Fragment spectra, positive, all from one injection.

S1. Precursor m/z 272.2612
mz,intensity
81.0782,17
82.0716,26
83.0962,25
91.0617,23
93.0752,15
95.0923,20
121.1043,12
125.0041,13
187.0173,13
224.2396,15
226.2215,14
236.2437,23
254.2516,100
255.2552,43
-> Neutral losses: H2O to 254.2516, C2H6O to 226.2215. tR 3.0 min.

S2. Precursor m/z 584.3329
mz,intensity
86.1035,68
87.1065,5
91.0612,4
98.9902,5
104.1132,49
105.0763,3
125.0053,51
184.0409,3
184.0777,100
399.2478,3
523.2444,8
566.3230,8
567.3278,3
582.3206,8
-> Probably PC 22:5, C30H50NO8P, as [M+H]+. Much of the strong signal is not assigned to this ion. tR 3.1 min.

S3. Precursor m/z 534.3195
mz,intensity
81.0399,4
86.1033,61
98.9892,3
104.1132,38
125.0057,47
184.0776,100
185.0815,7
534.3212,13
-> Tentative composition C26H49NO8P+. Another ion of the same compound would help confirm this. Much of the strong signal is not assigned to this ion. tR 3.1 min.

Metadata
Instrument: impact
Study design: Mouse ears were infected intradermally with Leishmania major or left uninfected, and tissue from the lesion center and the surrounding edge was collected 8 weeks later. The study asks how infection changes host tissue metabolite profiles, mainly glycerophosphocholines.
Run type: pooled QC
Method: aqueous extract, LC-MS positive
Study: Leishmania major ear infection Apr 2017
Repository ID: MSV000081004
